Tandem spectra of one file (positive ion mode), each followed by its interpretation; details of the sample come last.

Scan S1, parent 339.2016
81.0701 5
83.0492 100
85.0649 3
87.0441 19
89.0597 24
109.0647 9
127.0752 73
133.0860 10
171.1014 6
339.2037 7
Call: Ion C15H31O8+, likely [M+H]+ of C15H30O8; structure open. (p = 0.90). Retention time: 128 s.
Peaks:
  m/z 339.2037 C15H31O8+ (precursor)
  m/z 171.1014 C9H15O3+
  m/z 133.0860 C6H13O3+
  m/z 127.0752 C7H11O2+
  m/z 109.0647 C7H9O+
  m/z 89.0597 C4H9O2+
  m/z 87.0441 C4H7O2+
  m/z 83.0492 C5H7O+
  m/z 81.0701 C6H9+

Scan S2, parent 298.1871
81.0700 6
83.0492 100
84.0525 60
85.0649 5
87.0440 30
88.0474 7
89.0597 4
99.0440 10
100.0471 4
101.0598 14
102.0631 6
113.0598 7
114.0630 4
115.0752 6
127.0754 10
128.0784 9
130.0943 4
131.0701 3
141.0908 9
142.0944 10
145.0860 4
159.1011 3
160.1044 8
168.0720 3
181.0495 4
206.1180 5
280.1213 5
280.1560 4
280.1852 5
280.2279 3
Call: Best ion formula, uncertain: C12H28NO7+. A better scan would help confirm this. (p = 0.71). Retention time: 133 s.
Possible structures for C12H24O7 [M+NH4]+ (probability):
  O=CCOCCOCCOCCOCCOCCO 12%
  none of these 88%
Peaks:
  m/z 145.0860 C7H13O3+
  m/z 141.0908 C8H13O2+
  m/z 127.0754 C7H11O2+
  m/z 115.0752 C6H11O2+
  m/z 113.0598 C6H9O2+
  m/z 101.0598 C5H9O2+
  m/z 99.0440 C5H7O2+
  m/z 89.0597 C4H9O2+
  m/z 87.0440 C4H7O2+
  m/z 85.0649 C5H9O+
  m/z 83.0492 C5H7O+
  m/z 81.0700 C6H9+

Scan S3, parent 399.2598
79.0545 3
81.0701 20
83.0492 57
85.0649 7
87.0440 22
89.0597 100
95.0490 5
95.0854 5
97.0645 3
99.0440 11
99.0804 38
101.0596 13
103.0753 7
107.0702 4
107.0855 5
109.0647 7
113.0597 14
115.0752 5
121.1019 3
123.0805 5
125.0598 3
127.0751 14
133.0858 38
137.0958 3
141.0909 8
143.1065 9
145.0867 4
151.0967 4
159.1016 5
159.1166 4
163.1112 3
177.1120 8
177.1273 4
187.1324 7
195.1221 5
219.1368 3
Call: Candidate ion formulas, none certain: C18H39O9+, score 0.52. The first would be C18H38O9 as [M+H]+. If C18H39O9+: main product ions: 195.1221 C8H19O5+, 187.1324 C10H19O3+, 177.1273 C12H17O+, 177.1120 C8H17O4+, 159.1016 C8H15O3+, 143.1065 C8H15O2+, 141.0909 C8H13O2+, 133.0858 C6H13O3+, 127.0751 C7H11O2+, 123.0805 C8H11O+, 115.0752 C6H11O2+, 113.0597 C6H9O2+, 109.0647 C7H9O+, 107.0855 C8H11+, 103.0753 C5H11O2+, 101.0596 C5H9O2+, 99.0804 C6H11O+, 99.0440 C5H7O2+, 95.0854 C7H11+, 95.0490 C6H7O+, 89.0597 C4H9O2+, 87.0440 C4H7O2+, 85.0649 C5H9O+, 83.0492 C5H7O+, 81.0701 C6H9+. Retention time: 176 s.

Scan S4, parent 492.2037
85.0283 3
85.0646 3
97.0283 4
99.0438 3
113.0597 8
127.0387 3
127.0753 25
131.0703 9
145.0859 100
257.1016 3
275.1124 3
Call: Candidate ion formulas, none certain: C28H30NO7+, score 0.14. Retention time: 190 s.

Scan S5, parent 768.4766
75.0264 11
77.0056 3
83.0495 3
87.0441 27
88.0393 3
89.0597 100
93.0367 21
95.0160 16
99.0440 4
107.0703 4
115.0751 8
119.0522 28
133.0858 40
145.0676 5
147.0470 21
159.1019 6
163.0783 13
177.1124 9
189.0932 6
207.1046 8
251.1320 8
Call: Low-mass fragments fit 159.1019 C8H15O3+, 89.0597 C4H9O2+, 87.0441 C4H7O2+. Commonly read as 89.0597 (polyethylene glycol unit), though other structures fit. Retention time: 229 s.

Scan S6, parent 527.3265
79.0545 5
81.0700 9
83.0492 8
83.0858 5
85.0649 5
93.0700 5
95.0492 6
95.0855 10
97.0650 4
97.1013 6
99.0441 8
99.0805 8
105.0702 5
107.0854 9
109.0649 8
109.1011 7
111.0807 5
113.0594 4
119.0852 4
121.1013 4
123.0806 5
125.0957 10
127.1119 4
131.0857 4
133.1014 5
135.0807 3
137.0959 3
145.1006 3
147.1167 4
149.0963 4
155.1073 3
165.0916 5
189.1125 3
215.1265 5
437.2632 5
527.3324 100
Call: Low-mass fragments fit 155.1073 C9H15O2+, 149.0963 C10H13O+, 147.1167 C11H15+, 145.1006 C11H13+, 135.0807 C9H11O+, 133.1014 C10H13+, 131.0857 C10H11+, 127.1119 C8H15O+, 123.0806 C8H11O+, 121.1013 C9H13+, 119.0852 C9H11+, 111.0807 C7H11O+, 109.1011 C8H13+, 109.0649 C7H9O+, 107.0854 C8H11+, 105.0702 C8H9+, 99.0805 C6H11O+, 99.0441 C5H7O2+, 97.1013 C7H13+, 97.0650 C6H9O+, 95.0855 C7H11+, 95.0492 C6H7O+, 93.0700 C7H9+, 85.0649 C5H9O+, 83.0858 C6H11+, 83.0492 C5H7O+, 81.0700 C6H9+, 79.0545 C6H7+. Candidate ion formulas, none certain: C34H43N2O3+, score 0.17. Retention time: 267 s.

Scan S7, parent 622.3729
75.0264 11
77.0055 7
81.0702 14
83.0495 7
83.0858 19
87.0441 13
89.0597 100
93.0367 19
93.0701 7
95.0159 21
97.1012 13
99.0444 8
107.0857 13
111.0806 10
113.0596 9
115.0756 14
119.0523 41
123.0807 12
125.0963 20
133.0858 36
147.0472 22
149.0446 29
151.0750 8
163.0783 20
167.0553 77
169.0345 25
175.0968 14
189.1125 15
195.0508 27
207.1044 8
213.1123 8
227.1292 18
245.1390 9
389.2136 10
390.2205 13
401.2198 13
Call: Low-mass fragments fit 123.0807 C8H11O+, 115.0756 C6H11O2+, 111.0806 C7H11O+, 107.0857 C8H11+, 99.0444 C5H7O2+, 97.1012 C7H13+, 93.0701 C7H9+, 89.0597 C4H9O2+, 87.0441 C4H7O2+, 83.0858 C6H11+, 83.0495 C5H7O+, 81.0702 C6H9+. Commonly read as 89.0597 (polyethylene glycol unit), though other structures fit. Retention time: 270 s.

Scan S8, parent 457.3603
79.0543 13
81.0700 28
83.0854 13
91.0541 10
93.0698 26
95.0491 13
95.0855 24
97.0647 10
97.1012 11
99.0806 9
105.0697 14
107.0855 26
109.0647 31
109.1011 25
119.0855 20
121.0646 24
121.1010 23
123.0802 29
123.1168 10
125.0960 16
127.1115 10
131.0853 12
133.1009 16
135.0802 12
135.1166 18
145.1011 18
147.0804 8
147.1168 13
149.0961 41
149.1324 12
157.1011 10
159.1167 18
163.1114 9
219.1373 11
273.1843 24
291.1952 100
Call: Low-mass fragments fit 159.1167 C12H15+, 157.1011 C12H13+, 149.1324 C11H17+, 147.1168 C11H15+, 145.1011 C11H13+, 135.1166 C10H15+, 133.1009 C10H13+, 131.0853 C10H11+, 123.1168 C9H15+, 121.1010 C9H13+, 119.0855 C9H11+, 109.1011 C8H13+, 107.0855 C8H11+, 105.0697 C8H9+, 99.0806 C6H11O+, 97.1012 C7H13+, 95.0855 C7H11+, 93.0698 C7H9+, 91.0541 C7H7+, 83.0854 C6H11+, 81.0700 C6H9+, 79.0543 C6H7+. Retention time: 353 s.

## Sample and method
Source given for the study: Homo sapiens
Mass spectrometer: Q Exactive
Preparation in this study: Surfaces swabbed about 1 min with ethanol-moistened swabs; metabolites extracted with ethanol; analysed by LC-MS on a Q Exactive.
Extract: ethanol
Material: surface swab
Setting: house
Title: Homechem LCMS data
Repository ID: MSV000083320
